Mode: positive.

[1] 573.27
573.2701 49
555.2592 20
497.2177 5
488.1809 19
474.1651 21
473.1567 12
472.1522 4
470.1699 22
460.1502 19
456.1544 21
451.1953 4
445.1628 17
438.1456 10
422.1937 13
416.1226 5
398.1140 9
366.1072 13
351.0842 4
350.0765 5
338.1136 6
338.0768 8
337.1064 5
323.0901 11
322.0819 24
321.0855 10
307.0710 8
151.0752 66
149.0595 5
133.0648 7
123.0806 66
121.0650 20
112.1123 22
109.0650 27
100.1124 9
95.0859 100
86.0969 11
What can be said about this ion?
Small ions: 123.0806 C8H11O+, 121.0650 C8H9O+, 112.1123 C7H14N+, 109.0650 C7H9O+, 100.1124 C6H14N+, 95.0859 C7H11+, 86.0969 C5H12N+. tR 315 s.

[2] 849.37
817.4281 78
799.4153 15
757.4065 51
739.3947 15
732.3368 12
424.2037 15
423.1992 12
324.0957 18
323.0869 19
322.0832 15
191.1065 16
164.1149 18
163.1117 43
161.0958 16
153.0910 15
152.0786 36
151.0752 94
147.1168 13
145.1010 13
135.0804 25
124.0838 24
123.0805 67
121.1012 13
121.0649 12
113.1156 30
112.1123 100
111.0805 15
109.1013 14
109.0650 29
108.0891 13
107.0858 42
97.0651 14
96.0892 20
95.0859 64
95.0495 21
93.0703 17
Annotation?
Small ions: 163.1117 C11H15O+, 147.1168 C11H15+, 145.1010 C11H13+, 135.0804 C9H11O+, 123.0805 C8H11O+, 121.1012 C9H13+, 121.0649 C8H9O+, 112.1123 C7H14N+, 111.0805 C7H11O+, 109.1013 C8H13+, 109.0650 C7H9O+, 107.0858 C8H11+, 97.0651 C6H9O+, 95.0859 C7H11+, 95.0495 C6H7O+, 93.0703 C7H9+. tR 316 s.

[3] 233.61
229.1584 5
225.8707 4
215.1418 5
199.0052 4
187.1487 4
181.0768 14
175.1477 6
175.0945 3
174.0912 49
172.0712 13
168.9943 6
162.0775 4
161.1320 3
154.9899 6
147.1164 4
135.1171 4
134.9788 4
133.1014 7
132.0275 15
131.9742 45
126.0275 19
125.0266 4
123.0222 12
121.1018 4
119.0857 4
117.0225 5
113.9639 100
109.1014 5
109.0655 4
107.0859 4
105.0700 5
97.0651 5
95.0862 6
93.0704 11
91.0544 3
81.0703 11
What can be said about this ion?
Unassigned. tR 320 s.

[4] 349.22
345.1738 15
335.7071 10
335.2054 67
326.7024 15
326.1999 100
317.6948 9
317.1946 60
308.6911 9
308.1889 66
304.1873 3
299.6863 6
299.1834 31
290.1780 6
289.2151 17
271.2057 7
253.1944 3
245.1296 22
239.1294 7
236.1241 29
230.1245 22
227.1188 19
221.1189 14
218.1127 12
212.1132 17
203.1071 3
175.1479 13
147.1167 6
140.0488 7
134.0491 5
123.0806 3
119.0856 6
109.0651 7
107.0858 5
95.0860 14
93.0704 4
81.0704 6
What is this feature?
Small ions: 147.1167 C11H15+, 119.0856 C9H11+, 109.0651 C7H9O+, 107.0858 C8H11+, 95.0860 C7H11+, 81.0704 C6H9+. tR 321 s.

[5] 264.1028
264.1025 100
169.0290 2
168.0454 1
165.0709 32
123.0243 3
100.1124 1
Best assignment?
No annotation. tR 323 s.

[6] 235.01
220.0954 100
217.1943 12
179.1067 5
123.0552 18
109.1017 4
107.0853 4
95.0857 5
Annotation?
Small ions: 123.0552 C6H7N2O+. tR 324 s.

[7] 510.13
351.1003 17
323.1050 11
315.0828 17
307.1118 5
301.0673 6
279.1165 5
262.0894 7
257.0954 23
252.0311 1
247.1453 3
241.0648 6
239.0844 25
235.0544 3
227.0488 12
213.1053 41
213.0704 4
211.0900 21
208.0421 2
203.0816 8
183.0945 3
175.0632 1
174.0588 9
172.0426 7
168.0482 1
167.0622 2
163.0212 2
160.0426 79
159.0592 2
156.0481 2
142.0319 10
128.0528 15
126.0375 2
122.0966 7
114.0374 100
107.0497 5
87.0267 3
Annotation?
Small ions: 122.0966 C8H12N+, 107.0497 C7H7O+. tR 327 s.

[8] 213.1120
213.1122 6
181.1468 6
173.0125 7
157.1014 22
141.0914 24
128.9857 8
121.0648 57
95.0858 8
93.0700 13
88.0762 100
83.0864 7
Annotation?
Small ions: 141.0914 C8H13O2+, 121.0648 C8H9O+, 95.0858 C7H11+, 93.0700 C7H9+, 88.0762 C4H10NO+. tR 328 s.

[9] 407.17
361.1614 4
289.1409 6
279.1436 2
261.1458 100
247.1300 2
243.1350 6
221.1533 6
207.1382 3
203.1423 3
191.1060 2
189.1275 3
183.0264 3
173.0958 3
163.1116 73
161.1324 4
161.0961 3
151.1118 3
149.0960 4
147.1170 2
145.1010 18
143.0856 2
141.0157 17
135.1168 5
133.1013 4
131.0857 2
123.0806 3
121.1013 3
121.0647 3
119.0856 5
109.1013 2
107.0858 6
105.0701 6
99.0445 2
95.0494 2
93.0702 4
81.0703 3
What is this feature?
Small ions: 145.1010 C11H13+, 107.0858 C8H11+, 105.0701 C8H9+. tR 337 s.

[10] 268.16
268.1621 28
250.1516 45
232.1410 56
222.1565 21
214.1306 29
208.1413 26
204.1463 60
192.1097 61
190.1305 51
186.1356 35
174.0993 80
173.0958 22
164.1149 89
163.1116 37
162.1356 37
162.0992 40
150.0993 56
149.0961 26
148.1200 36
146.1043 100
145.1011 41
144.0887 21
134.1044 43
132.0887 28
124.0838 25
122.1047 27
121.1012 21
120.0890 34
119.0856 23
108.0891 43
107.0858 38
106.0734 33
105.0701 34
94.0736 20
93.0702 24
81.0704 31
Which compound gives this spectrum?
Small ions: 81.0704 C6H9+. tR 338 s.

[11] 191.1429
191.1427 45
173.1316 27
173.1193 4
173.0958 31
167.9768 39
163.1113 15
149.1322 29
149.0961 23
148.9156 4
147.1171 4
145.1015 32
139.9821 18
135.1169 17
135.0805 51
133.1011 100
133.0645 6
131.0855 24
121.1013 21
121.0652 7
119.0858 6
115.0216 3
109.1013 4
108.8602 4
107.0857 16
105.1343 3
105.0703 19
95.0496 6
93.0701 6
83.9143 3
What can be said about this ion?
Small ions: 173.1316 C13H17+, 149.1322 C11H17+, 149.0961 C10H13O+, 145.1015 C11H13+, 135.1169 C10H15+, 135.0805 C9H11O+, 133.1011 C10H13+, 131.0855 C10H11+, 121.1013 C9H13+, 121.0652 C8H9O+, 119.0858 C9H11+, 107.0857 C8H11+, 105.0703 C8H9+, 95.0496 C6H7O+, 93.0701 C7H9+. tR 346 s.

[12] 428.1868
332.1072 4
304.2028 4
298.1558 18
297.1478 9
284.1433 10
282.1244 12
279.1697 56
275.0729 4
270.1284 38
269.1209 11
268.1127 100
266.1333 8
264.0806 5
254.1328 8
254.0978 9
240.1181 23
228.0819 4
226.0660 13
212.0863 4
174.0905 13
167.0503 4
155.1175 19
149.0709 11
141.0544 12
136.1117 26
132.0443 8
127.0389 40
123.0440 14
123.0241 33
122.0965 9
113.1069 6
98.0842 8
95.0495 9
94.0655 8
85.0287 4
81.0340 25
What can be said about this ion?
Small ions: 136.1117 C9H14N+, 127.0389 C6H7O3+, 123.0440 C7H7O2+, 122.0965 C8H12N+, 113.1069 C6H13N2+, 95.0495 C6H7O+, 94.0655 C6H8N+, 81.0340 C5H5O+. tR 347 s.

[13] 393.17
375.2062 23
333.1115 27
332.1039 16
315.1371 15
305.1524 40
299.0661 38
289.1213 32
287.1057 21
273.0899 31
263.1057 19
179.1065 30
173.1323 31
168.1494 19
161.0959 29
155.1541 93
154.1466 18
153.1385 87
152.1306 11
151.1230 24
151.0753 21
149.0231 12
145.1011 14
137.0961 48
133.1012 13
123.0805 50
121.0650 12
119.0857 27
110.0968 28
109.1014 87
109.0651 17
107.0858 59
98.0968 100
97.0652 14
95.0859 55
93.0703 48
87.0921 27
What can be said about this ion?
Small ions: 173.1323 C13H17+, 168.1494 C9H18N3+, 155.1541 C9H19N2+, 153.1385 C9H17N2+, 151.1230 C9H15N2+, 145.1011 C11H13+, 137.0961 C9H13O+, 133.1012 C10H13+, 123.0805 C8H11O+, 121.0650 C8H9O+, 119.0857 C9H11+, 110.0968 C7H12N+, 109.1014 C8H13+, 109.0651 C7H9O+, 107.0858 C8H11+, 98.0968 C6H12N+, 97.0652 C6H9O+, 95.0859 C7H11+, 93.0703 C7H9+, 87.0921 C4H11N2+. tR 351 s.

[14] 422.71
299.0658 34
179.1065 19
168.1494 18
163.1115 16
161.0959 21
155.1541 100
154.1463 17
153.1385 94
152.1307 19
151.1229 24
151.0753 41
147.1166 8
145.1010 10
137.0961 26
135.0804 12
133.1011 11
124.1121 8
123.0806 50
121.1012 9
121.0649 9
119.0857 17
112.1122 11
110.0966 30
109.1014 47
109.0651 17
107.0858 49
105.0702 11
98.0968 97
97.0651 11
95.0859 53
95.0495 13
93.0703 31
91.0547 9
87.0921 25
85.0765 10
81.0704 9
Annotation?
Small ions: 168.1494 C9H18N3+, 155.1541 C9H19N2+, 153.1385 C9H17N2+, 151.1229 C9H15N2+, 147.1166 C11H15+, 145.1010 C11H13+, 137.0961 C9H13O+, 135.0804 C9H11O+, 133.1011 C10H13+, 124.1121 C8H14N+, 123.0806 C8H11O+, 121.1012 C9H13+, 121.0649 C8H9O+, 119.0857 C9H11+, 112.1122 C7H14N+, 110.0966 C7H12N+, 109.1014 C8H13+, 109.0651 C7H9O+, 107.0858 C8H11+, 105.0702 C8H9+, 98.0968 C6H12N+, 97.0651 C6H9O+, 95.0859 C7H11+, 95.0495 C6H7O+, 93.0703 C7H9+, 91.0547 C7H7+, 87.0921 C4H11N2+, 85.0765 C4H9N2+, 81.0704 C6H9+. tR 351 s.

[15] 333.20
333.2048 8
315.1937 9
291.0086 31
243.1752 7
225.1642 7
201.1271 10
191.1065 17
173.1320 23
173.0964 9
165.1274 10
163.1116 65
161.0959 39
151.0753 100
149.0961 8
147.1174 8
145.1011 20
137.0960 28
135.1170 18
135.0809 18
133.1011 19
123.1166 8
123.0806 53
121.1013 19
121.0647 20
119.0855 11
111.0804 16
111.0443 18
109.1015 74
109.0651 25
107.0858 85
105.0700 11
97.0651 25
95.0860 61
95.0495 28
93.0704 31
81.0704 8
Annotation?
Small ions: 173.1320 C13H17+, 165.1274 C11H17O+, 163.1116 C11H15O+, 149.0961 C10H13O+, 147.1174 C11H15+, 145.1011 C11H13+, 137.0960 C9H13O+, 135.1170 C10H15+, 135.0809 C9H11O+, 133.1011 C10H13+, 123.1166 C9H15+, 123.0806 C8H11O+, 121.1013 C9H13+, 121.0647 C8H9O+, 119.0855 C9H11+, 111.0804 C7H11O+, 111.0443 C6H7O2+, 109.1015 C8H13+, 109.0651 C7H9O+, 107.0858 C8H11+, 105.0700 C8H9+, 97.0651 C6H9O+, 95.0860 C7H11+, 95.0495 C6H7O+, 93.0704 C7H9+, 81.0704 C6H9+. tR 359 s.

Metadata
Mass spectrometer: Q Exactive
Preparation in this study: 137 standards mixed equimolar at 10 uM, serial 1:10 dilutions to 100 pM; analysed on a Q Exactive, injected in triplicate on different days.
Method: Q Exactive
Dose: 10 uM
Run type: standard
Material: mixture of 137 standard compounds
Project: 137 Standarts QE No Background
